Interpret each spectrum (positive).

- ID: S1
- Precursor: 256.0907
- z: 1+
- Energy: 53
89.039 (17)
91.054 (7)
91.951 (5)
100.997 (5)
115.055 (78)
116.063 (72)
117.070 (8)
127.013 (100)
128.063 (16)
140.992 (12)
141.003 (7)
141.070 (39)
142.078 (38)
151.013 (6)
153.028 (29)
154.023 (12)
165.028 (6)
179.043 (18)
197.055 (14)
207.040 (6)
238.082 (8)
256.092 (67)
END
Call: Ion formula C13H17ClNO2+; adduct and structure open. What was isolated is the M+2 isotope of that ion. (p = 0.94). tR 397 s.

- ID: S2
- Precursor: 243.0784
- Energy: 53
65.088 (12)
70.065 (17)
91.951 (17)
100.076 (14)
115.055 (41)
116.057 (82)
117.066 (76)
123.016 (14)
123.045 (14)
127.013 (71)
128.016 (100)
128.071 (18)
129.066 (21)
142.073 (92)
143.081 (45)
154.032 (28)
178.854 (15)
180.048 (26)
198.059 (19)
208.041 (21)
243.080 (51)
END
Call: Losses from the precursor: CH3NO to 198.059. No formula scored well. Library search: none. tR 394 s.

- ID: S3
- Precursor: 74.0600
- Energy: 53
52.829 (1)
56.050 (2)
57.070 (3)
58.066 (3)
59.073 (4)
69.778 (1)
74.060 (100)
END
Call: Ion C3H8NO+, likely [M+H]+ of C3H7NO; structure open. tR 394 s.

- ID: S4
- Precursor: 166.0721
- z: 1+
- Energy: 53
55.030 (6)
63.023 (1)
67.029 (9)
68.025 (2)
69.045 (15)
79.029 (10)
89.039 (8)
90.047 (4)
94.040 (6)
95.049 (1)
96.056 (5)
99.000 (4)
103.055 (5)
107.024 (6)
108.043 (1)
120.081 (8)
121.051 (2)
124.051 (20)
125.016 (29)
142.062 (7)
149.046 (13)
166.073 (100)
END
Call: Ion C6H8N5O+, likely [M+H]+ of C6H7N5O; structure open. (p = 0.99). tR 394 s.
Candidates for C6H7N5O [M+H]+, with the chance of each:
0.37 7-MeG, Cn1cnc2nc(N)nc(O)c21
0.08 9-Methylguanine, Cn1cnc2c(O)nc(N)nc21
0.06 2-amino-8-methyl-1,7-dihydropurin-6-one, Cc1nc2c(=O)[nH]c(N)nc2[nH]1
0.04 2-amino-7,8-dihydro-3H-pteridin-4-one, Nc1nc2c(c(=O)[nH]1)N=CCN2
0.45 none of these
Assigned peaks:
m/z 166.073 C6H8N5O+ (precursor)
m/z 149.046 C6H5N4O+ loss of NH3
m/z 124.051 C5H6N3O+ loss of CH2N2
m/z 121.051 C5H5N4+ loss of CH3NO
m/z 107.024 C5H3N2O+ loss of CH5N3
m/z 96.056 C4H6N3+ loss of C2H2N2O
m/z 94.040 C4H4N3+ loss of C2H4N2O
m/z 79.029 C4H3N2+ loss of C2H5N3O
m/z 69.045 C3H5N2+ loss of C3H3N3O
m/z 67.029 C3H3N2+ loss of C3H5N3O
m/z 55.030 C2H3N2+

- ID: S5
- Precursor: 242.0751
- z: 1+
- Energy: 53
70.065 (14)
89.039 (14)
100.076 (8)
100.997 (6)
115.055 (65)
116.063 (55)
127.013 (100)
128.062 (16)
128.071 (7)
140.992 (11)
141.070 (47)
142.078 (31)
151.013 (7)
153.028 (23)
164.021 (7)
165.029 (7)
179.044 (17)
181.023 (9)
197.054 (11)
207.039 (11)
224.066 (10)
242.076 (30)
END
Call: Ion C12H15ClNO2+, likely [M+H]+ of C12H14ClNO2; structure open. What was isolated is the M+2 isotope of that ion. (p = 0.90). tR 397 s.

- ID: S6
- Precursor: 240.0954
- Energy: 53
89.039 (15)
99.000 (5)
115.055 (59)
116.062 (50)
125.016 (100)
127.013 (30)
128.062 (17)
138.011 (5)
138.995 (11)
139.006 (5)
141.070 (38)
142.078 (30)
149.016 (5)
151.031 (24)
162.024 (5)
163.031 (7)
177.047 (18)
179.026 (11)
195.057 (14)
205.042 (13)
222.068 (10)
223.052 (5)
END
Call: Tentatively Ketamine, CNC1(c2ccccc2Cl)CCCCC1=O or a related isomer (C13H16ClNO, [M+H]+). What was isolated is the M+2 isotope of that ion. (p = 0.58) The spectrum may be mixed. tR 394 s.

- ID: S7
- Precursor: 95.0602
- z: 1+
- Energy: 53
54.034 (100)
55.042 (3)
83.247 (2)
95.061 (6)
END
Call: Ion formula C5H7N2+; adduct and structure open. (p = 1.00). tR 394 s.
Assigned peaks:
m/z 95.061 C5H7N2+ (precursor)
m/z 54.034 C3H4N+ loss of C2H3N

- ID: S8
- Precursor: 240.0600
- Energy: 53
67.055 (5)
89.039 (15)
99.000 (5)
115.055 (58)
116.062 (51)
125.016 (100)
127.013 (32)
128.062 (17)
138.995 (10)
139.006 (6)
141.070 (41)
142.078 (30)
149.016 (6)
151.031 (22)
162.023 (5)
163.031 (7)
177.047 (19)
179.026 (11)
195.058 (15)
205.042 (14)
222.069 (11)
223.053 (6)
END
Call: Best ion formula, uncertain: C12H13ClNO2+. What was isolated is the M+2 isotope of that ion. (p = 0.59) The spectrum may be mixed. tR 394 s.

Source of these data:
Species: Rattus norvegicus
Acquired on: Thermo Q Exactive Orbitrap
Sample: health: chronic social isolation (depression model); material: serum; treatment: fluoxetine; dose: 15 mg/kg/day; time: 3 weeks treatment; chromatography: HILIC; SeQuant ZIC-HILIC (150 x 2.1mm,5um)
Dataset: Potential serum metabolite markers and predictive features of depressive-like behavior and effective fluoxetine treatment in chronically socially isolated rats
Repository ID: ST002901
